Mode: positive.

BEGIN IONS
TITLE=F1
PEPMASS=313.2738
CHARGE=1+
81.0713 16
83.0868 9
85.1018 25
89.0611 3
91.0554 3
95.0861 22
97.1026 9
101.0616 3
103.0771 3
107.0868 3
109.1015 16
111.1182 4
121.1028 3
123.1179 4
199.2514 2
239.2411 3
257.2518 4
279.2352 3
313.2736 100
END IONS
Composition C19H37O3+; not identified further. A better scan would help confirm this. (p = 0.98). Retention 6.8 min.
Peak formulas, by exact mass: m/z 313.2736 precursor; m/z 123.1179 C9H15+ loss of C10H22O3; m/z 111.1182 C8H15+; m/z 109.1015 C8H13+; m/z 107.0868 C8H11+; m/z 95.0861 C7H11+; m/z 91.0554 C7H7+; m/z 85.1018 C6H13+

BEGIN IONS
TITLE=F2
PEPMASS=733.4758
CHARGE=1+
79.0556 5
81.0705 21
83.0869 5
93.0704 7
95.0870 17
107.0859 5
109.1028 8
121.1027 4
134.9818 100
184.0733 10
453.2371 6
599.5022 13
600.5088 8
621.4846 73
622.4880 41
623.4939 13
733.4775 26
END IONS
[M+Na]+ of C40H71O8P; a weak lead is CCCCCC=CCC=CCCCCCCCC(=O)OCC(COP(=O)(O)OC)OC(=O)CCCCCCCC=CCC=CCCCCC or something close to it. A better scan would help confirm this. (p = 0.57). Retention 6.9 min.
Peak formulas, by exact mass: m/z 733.4775 precursor; m/z 599.5022 C37H68NaO4+ loss of C3H3O4P; m/z 453.2371 C22H39NaO6P+; m/z 134.9818 CH5NaO4P+; m/z 107.0859 C8H11+; m/z 93.0704 C7H9+; m/z 81.0705 C6H9+
Possible structures for C40H71O8P [M+Na]+ (probability): CCCCCC=CCC=CCCCCCCCC(=O)OCC(COP(=O)(O)OC)OC(=O)CCCCCCCC=CCC=CCCCCC, p=57%; CCC=CCC=CCC=CCCCCCCCCCC(=O)OC(COC(=O)CCCCCCCC=CCCCCCC)COP(=O)(O)OC, p=3%; not listed, p=40%

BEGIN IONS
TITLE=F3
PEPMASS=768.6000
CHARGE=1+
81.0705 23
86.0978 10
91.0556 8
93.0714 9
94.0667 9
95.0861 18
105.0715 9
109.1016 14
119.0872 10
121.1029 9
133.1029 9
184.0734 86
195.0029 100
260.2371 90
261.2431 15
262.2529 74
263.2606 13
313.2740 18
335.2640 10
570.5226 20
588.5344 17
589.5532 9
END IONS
By mass alone: 109.1016 C8H13+, 95.0861 C7H11+, 81.0705 C6H9+. Retention 6.9 min.

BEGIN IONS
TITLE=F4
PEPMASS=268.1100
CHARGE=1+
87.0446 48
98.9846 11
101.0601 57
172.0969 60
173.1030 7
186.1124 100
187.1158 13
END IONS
Candidate ion formulas, none certain: C13H19NO3P+ (score 0.11, explains 64%). By mass alone: 101.0601 C5H9O2+, 87.0446 C4H7O2+. Retention 6.9 min.

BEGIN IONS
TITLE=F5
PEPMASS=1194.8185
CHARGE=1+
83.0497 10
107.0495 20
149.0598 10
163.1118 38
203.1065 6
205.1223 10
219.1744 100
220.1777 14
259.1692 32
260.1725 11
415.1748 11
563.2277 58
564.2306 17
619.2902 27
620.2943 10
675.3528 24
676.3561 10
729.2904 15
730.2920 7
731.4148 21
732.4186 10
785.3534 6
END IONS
Likely Antioxidant 1010, CC(C)(C)c1cc(CCC(=O)OCC(COC(=O)CCc2cc(C(C)(C)C)c(O)c(C(C)(C)C)c2)(COC(=O)CCc2cc(C(C)(C)C)c(O)c(C(C)(C)C)c2)COC(=O)CCc2cc(C(C)(C)C)c(O)c(C(C)(C)C)c2)cc(C(C)(C)C)c1O (C73H108O12, [M+NH4]+). (p = 0.83). Retention 6.9 min.
Peak formulas, by exact mass: m/z 785.3534 C45H53O12+; m/z 731.4148 C44H59O9+; m/z 729.2904 C41H45O12+; m/z 675.3528 C40H51O9+; m/z 415.1748 C23H27O7+; m/z 259.1692 C17H23O2+; m/z 219.1744 C15H23O+; m/z 205.1223 C13H17O2+; m/z 203.1065 C13H15O2+; m/z 163.1118 C11H15O+; m/z 149.0598 C9H9O2+; m/z 107.0495 C7H7O+ hydroxybenzyl; m/z 83.0497 C5H7O+
Possible structures for C73H108O12 [M+NH4]+ (probability): Antioxidant 1010, CC(C)(C)c1cc(CCC(=O)OCC(COC(=O)CCc2cc(C(C)(C)C)c(O)c(C(C)(C)C)c2)(COC(=O)CCc2cc(C(C)(C)C)c(O)c(C(C)(C)C)c2)COC(=O)CCc2cc(C(C)(C)C)c(O)c(C(C)(C)C)c2)cc(C(C)(C)C)c1O, p=83%; not listed, p=17%

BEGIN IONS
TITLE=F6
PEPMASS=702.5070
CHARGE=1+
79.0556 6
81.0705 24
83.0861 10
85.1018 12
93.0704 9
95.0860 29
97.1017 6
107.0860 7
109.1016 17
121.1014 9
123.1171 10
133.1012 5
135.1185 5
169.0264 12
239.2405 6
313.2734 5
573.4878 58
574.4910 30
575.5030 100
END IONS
Ion formula probably C38H73NO8P+. (p = 0.68). Retention 6.9 min.
Peak formulas, by exact mass: m/z 575.5030 C37H67O4+ loss of CH6NO4P; m/z 573.4878 C37H65O4+ loss of CH8NO4P; m/z 313.2734 C19H37O3+; m/z 169.0264 C4H10O5P+; m/z 133.1012 C10H13+; m/z 123.1171 C9H15+; m/z 121.1014 C9H13+; m/z 109.1016 C8H13+; m/z 107.0860 C8H11+; m/z 97.1017 C7H13+; m/z 95.0860 C7H11+; m/z 93.0704 C7H9+; m/z 85.1018 C6H13+; m/z 83.0861 C6H11+; m/z 81.0705 C6H9+
Possible structures for C38H69O8P [M+NH4]+ (probability): CCC=CCC=CCC=CCCCCCCCC(=O)OC(COC(=O)CCCCCCCCCCCCCCC)COP(=O)(O)OC, p=13%; not listed, p=87%

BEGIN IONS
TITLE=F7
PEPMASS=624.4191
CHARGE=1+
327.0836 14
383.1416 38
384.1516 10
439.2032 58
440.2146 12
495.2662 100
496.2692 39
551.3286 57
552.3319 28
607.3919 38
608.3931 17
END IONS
Ion formula probably C38H59NO4P+. (p = 0.64). Retention 6.9 min.
Peak formulas, by exact mass: m/z 607.3919 C38H56O4P+ loss of NH3; m/z 551.3286 C34H48O4P+ loss of C4H11N; m/z 495.2662 C30H40O4P+ loss of C8H19N; m/z 440.2146 C26H33O4P+•; m/z 439.2032 C26H32O4P+ loss of C12H27N; m/z 383.1416 C22H24O4P+
Possible structures for C38H55O4P [M+NH4]+ (probability): CC(C)(C)c1ccc(OP(=O)(Oc2ccc(C(C)(C)C)cc2C(C)(C)C)Oc2ccc(C(C)(C)C)cc2C(C)(C)C)cc1 (in silico), p=17%; not listed, p=83%

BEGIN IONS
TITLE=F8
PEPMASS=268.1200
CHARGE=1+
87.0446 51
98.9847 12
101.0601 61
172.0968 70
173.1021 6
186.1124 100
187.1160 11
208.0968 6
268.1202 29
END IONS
By mass alone: 101.0601 C5H9O2+, 87.0446 C4H7O2+. Retention 7.0 min.

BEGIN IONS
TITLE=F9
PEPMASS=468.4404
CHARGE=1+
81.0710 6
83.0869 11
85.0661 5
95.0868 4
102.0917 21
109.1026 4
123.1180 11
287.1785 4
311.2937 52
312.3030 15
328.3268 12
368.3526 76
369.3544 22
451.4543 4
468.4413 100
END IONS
[M+H]+ of C29H57NO3; a weak lead is CCCCCCCCCCCCCCCCCC(=O)OCCN1C(C)(C)CC(O)CC1(C)C or something close to it. A better scan would help confirm this. (p = 0.69). Retention 7.0 min.
Peak formulas, by exact mass: m/z 468.4413 precursor; m/z 368.3526 C23H46NO2+ loss of C6H12O; m/z 123.1180 C9H15+; m/z 102.0917 C5H12NO+; m/z 95.0868 C7H11+; m/z 81.0710 C6H9+
Possible structures for C29H57NO3 [M+H]+ (probability): CCCCCCCCCCCCCCCCCC(=O)OCCN1C(C)(C)CC(O)CC1(C)C, p=69%; not listed, p=31%

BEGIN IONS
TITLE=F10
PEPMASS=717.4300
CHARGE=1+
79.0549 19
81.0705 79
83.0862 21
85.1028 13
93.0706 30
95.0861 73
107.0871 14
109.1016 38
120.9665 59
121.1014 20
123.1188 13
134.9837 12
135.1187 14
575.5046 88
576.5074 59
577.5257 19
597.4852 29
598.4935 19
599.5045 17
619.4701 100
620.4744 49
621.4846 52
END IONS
By mass alone: 121.1014 C9H13+, 109.1016 C8H13+, 95.0861 C7H11+, 93.0706 C7H9+, 83.0862 C6H11+, 81.0705 C6H9+, 79.0549 C6H7+. Retention 7.1 min.

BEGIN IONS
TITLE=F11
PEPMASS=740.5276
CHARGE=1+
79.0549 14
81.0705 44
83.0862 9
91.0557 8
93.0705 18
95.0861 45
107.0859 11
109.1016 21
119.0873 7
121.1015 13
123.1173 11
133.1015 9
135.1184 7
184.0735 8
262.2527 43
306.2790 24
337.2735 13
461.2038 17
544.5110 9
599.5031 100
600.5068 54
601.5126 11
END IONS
By mass alone: 133.1015 C10H13+, 123.1173 C9H15+, 121.1015 C9H13+, 109.1016 C8H13+, 107.0859 C8H11+, 95.0861 C7H11+, 93.0705 C7H9+, 83.0862 C6H11+, 81.0705 C6H9+, 79.0549 C6H7+. Retention 7.1 min.

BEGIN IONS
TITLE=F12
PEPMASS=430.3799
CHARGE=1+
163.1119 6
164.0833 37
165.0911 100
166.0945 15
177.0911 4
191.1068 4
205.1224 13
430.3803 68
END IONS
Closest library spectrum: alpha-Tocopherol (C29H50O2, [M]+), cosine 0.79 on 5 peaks; too weak to name it. Retention 7.1 min.

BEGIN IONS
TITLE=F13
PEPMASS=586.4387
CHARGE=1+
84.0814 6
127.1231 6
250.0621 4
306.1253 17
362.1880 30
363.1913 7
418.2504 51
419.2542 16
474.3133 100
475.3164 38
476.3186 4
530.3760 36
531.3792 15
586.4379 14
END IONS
Ion C36H61NO3P+, likely [M+H]+ of C36H60NO3P; structure open. Likely class: Benzene and substituted derivatives. (p = 0.83). Retention 7.2 min.
Peak formulas, by exact mass: m/z 586.4379 precursor; m/z 530.3760 C32H53NO3P+ loss of C4H8; m/z 474.3133 C28H45NO3P+ loss of C8H16; m/z 418.2504 C24H37NO3P+ loss of C12H24; m/z 362.1880 C20H29NO3P+; m/z 306.1253 C16H21NO3P+; m/z 84.0814 C5H10N+
Possible structures for C36H60NO3P [M+H]+ (probability): CCCCN(CCCC)P(=O)(Oc1ccc(C(C)(C)C)cc1C(C)(C)C)Oc1ccc(C(C)(C)C)cc1C(C)(C)C (in silico), p=11%; CC(C)(C)c1cc(C(C)(C)C)c(OP(N)(=O)Oc2c(C(C)(C)C)cc(C(C)(C)C)cc2C(C)(C)C)c(C(C)(C)C)c1 (in silico), p=3%; not listed, p=86%

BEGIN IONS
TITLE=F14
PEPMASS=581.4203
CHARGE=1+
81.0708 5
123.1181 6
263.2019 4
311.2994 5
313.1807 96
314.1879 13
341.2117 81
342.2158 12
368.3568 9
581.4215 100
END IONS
Ion formula probably C37H57O5+. A better scan would help confirm this. (p = 0.78). Retention 7.2 min.
Peak formulas, by exact mass: m/z 581.4215 precursor; m/z 341.2117 C22H29O3+; m/z 314.1879 C20H26O3+•; m/z 313.1807 C20H25O3+; m/z 263.2019 C17H27O2+; m/z 123.1181 C9H15+; m/z 81.0708 C6H9+

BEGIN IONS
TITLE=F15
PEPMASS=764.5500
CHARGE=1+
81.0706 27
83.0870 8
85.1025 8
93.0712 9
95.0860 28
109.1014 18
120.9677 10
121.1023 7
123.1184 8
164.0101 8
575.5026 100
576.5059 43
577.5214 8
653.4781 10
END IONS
By mass alone: 121.1023 C9H13+, 109.1014 C8H13+, 95.0860 C7H11+, 81.0706 C6H9+. Retention 7.2 min.

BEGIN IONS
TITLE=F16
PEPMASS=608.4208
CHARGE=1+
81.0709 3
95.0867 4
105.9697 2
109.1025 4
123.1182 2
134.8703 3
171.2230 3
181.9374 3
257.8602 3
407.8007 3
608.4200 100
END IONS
Ion formula probably C36H60NNaO3P+. Another ion of the same compound would help confirm this. Retention 7.2 min.

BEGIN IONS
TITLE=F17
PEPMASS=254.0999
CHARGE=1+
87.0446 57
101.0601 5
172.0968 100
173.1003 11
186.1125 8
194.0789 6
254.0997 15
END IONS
Tentatively 2-[acetyl(2-acetyloxyethyl)amino]ethyl acetate, CC(=O)OCCN(CCOC(C)=O)C(C)=O (C10H17NO5, [M+Na]+). (p = 0.65). Retention 7.2 min.
Peak formulas, by exact mass: m/z 254.0997 precursor; m/z 194.0789 C8H13NNaO3+ loss of C2H4O2; m/z 186.1125 C9H16NO3+ loss of CHNaO2; m/z 172.0968 C8H14NO3+ loss of C2H3NaO2; m/z 101.0601 C5H9O2+ loss of C5H8NNaO3; m/z 87.0446 C4H7O2+ loss of C6H10NNaO3
Possible structures for C10H17NO5 [M+Na]+ (probability): 2-[acetyl(2-acetyloxyethyl)amino]ethyl acetate, CC(=O)OCCN(CCOC(C)=O)C(C)=O, p=65%; not listed, p=35%

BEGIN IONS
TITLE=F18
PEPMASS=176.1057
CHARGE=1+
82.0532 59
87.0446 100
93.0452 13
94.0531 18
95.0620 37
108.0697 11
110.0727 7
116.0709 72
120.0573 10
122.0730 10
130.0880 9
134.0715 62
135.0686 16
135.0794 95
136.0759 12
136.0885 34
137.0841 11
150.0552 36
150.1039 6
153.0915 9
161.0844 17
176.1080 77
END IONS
Ion formula probably C11H14NO+. Retention 7.2 min.

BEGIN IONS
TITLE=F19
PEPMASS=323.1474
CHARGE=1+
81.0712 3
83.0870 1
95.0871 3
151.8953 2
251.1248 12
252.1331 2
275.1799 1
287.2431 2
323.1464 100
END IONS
Ion formula probably C15H24NaO6+. A better scan would help confirm this. Retention 7.2 min.

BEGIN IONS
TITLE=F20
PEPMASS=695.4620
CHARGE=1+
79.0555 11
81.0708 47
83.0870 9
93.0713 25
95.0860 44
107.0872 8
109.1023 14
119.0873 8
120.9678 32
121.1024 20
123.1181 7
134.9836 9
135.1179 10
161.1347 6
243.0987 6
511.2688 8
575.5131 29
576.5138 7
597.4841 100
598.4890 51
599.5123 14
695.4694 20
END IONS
Ion formula probably C37H69NaO8P+. A better scan would help confirm this. Retention 7.3 min.

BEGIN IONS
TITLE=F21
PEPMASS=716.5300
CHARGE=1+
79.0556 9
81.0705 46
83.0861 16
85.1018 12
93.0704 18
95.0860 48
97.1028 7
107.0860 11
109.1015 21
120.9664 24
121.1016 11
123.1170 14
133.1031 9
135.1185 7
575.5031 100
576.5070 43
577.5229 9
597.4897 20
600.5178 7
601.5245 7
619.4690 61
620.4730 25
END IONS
By mass alone: 123.1170 C9H15+, 121.1016 C9H13+, 109.1015 C8H13+, 107.0860 C8H11+, 95.0860 C7H11+, 93.0704 C7H9+, 85.1018 C6H13+, 83.0861 C6H11+, 81.0705 C6H9+. Retention 7.3 min.

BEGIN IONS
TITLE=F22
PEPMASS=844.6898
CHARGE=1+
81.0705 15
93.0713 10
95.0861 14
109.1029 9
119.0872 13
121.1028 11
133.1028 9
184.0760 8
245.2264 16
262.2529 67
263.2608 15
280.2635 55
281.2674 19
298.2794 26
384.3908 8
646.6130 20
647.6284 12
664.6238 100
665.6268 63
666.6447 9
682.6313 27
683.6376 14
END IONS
A weak lead: HexCer 42:1;O4, C48H93NO10, [M+H]+. (p = 0.60). Retention 7.4 min.
Peak formulas, by exact mass: m/z 683.6376 C46H83O3+ loss of C2H11NO7; m/z 682.6313 C46H82O3+•; m/z 666.6447 C42H84NO4+ loss of C6H10O6; m/z 665.6268 C46H81O2+ loss of C2H13NO8; m/z 664.6238 C42H82NO4+ loss of C6H12O6; m/z 646.6130 C42H80NO3+ loss of C6H14O7; m/z 280.2635 C18H34NO+; m/z 262.2529 C18H32N+; m/z 245.2264 C18H29+; m/z 184.0760 C12H10NO+; m/z 95.0861 C7H11+; m/z 81.0705 C6H9+

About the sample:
Organism: Zea mays
Instrument: Q-Exactive
Method: Q-Exactive LC-MS/MS
Health: healthy
Data set: 3D-Maize I
Keywords: Maize, Metabolomics, LC-MS/MS
